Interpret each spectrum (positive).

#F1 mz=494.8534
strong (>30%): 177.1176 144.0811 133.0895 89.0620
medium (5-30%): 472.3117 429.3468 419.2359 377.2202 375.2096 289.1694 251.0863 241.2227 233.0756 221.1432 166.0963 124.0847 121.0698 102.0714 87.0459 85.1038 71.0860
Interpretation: Small ions: 144.0811 C10H10N+, 71.0860 C5H11+. RT 432 s.

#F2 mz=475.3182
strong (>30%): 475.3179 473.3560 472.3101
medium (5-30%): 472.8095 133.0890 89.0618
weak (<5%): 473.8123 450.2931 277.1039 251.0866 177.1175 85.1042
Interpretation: Best ion formula, uncertain: C27H43N2O5+. This spectrum alone may not be enough to confirm it. RT 433 s.

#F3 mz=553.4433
strong (>30%): 177.1159 [C11H15NO+•] 133.0889 [C9H11N+•] 89.0619
medium (5-30%): 551.3663 371.2357 327.2083 318.2112 221.1429 134.0914 117.0932 113.1352 90.0652 85.1035 71.0869
weak (<5%): 289.1709 178.1176 99.1199 87.0468
Interpretation: Best ion formula, uncertain: C28H61N2O8+. Another ion of the same compound would help confirm this. RT 437 s.

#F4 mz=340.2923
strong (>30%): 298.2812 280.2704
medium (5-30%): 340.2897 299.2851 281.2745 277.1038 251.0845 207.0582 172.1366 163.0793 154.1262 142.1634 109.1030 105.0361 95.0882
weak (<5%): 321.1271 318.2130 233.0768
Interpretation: Precursor loses C2H2O to 298.2812, C2H4O2 to 280.2704. RT 449 s.

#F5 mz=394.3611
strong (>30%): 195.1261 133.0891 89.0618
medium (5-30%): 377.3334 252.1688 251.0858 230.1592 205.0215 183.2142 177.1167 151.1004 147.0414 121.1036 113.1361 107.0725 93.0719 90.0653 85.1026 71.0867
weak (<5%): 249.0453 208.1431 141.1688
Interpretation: Precursor loses NH3 to 377.3334. Small ions: 71.0867 C5H11+. RT 452 s.

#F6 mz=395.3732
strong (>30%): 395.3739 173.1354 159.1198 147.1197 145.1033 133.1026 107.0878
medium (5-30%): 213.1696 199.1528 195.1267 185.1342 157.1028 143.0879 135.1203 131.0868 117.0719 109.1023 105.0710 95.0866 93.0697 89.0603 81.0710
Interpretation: Small ions: 109.1023 C8H13+, 105.0710 C8H9+, 95.0866 C7H11+, 93.0697 C7H9+, 89.0603 C4H9O2+, 81.0710 C6H9+. Often a marker: 89.0603 (polyethylene glycol unit); isomers are possible. RT 468 s.

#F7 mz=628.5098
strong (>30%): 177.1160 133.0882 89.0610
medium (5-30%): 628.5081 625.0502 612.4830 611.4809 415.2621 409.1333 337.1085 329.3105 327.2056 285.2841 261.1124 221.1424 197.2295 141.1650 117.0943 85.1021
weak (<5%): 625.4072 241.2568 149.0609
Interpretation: Precursor loses NH3 to 611.4809. Small ions: 85.1021 C6H13+. RT 469 s.

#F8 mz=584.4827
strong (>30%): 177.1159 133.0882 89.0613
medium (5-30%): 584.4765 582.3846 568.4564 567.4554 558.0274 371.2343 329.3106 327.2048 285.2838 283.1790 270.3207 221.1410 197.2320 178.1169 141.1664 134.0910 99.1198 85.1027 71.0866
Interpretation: Precursor loses NH3 to 567.4554. Small ions: 71.0866 C5H11+. RT 470 s.

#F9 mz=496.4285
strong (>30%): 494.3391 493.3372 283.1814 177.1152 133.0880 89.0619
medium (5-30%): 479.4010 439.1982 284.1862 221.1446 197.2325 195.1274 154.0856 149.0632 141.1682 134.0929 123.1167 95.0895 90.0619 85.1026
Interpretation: Precursor loses NH3 to 479.4010. Small ions: 123.1167 C9H15+. RT 472 s.

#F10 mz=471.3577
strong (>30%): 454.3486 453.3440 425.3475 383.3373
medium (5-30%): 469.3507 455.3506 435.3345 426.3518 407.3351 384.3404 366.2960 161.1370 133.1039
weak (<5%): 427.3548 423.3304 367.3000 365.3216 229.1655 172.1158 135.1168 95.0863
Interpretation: Best ion formula, uncertain: C29H47N2O3+. This scan alone may not settle the call. RT 473 s.

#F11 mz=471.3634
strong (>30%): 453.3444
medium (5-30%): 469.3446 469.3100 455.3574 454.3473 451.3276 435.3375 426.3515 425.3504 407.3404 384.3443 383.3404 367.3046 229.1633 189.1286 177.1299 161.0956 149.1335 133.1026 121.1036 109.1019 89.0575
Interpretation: Small ions: 149.1335 C11H17+, 109.1019 C8H13+. RT 474 s.

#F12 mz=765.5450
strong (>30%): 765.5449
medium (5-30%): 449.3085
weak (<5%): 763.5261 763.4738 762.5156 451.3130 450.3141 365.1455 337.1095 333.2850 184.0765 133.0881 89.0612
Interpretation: Best ion formula, uncertain: C42H79NaO8P+. Another ion of the same compound would help confirm this. RT 478 s.

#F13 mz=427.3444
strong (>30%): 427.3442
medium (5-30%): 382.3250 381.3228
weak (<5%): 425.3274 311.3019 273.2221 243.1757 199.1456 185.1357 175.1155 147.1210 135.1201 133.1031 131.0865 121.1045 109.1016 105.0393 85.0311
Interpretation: Small ions: 131.0865 C10H11+, 109.1016 C8H13+. RT 479 s.

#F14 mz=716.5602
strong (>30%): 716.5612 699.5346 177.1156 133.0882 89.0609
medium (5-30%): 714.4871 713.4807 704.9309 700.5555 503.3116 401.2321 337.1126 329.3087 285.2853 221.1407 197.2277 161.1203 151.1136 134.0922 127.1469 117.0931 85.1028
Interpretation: Precursor loses NH3 to 699.5346. Small ions: 89.0609 C4H9O2+. Often a marker: 89.0609 (polyethylene glycol unit); isomers are possible. RT 480 s.

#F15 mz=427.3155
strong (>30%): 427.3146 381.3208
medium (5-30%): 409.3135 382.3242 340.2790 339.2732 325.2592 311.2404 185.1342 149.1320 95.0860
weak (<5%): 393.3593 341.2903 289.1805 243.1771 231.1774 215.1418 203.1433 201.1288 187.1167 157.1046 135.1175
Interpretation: Small ions: 149.1320 C11H17+, 135.1175 C10H15+, 95.0860 C7H11+. RT 485 s.

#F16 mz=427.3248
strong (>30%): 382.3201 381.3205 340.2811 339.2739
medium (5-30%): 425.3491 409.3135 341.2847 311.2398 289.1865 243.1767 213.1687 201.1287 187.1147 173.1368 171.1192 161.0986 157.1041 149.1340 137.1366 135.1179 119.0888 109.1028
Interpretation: Precursor loses H2O to 409.3135, CH2O2 to 381.3205. Small ions: 135.1179 C10H15+. RT 486 s.

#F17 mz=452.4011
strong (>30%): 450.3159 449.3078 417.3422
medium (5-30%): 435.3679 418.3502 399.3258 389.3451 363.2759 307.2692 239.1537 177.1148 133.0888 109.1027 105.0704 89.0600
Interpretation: Small ions: 105.0704 C8H9+, 89.0600 C4H9O2+. Often a marker: 89.0600 (polyethylene glycol unit); isomers are possible. RT 488 s.

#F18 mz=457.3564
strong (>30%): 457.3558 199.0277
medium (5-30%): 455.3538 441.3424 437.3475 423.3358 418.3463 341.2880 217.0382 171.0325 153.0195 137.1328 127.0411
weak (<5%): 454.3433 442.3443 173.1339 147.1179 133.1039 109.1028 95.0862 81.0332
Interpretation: Small ions: 147.1179 C11H15+, 137.1328 C10H17+, 95.0862 C7H11+. RT 493 s.

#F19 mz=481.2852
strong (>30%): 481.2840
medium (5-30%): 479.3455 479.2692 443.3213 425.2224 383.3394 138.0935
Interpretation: Best ion formula, uncertain: C32H37N2O2+. This scan alone may not settle the call. RT 495 s.

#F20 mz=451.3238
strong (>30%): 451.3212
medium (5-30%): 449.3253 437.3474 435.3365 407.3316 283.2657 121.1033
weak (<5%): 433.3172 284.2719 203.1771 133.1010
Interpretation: Best ion formula, uncertain: C30H43O3+. This scan alone may not settle the call. RT 505 s.

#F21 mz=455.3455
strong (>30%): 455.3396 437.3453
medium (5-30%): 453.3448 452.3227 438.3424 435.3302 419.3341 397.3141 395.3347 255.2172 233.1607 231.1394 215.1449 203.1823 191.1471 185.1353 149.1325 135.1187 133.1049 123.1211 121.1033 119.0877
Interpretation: Small ions: 149.1325 C11H17+. RT 508 s.

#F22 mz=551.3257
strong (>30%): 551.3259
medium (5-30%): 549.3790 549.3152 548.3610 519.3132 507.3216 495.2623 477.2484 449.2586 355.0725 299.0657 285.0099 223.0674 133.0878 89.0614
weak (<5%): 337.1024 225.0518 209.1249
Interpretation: Best ion formula, uncertain: C33H44FN2O4+. This scan alone may not settle the call. RT 508 s.

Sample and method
Organism: Homo sapiens
Instrument: maXis
Preparation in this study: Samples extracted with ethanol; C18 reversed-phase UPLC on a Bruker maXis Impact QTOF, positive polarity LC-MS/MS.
Method: C18 RP-UPLC maXis Impact positive mode
Material: oral cavity swab
Clinical group: healthy late preterm infant
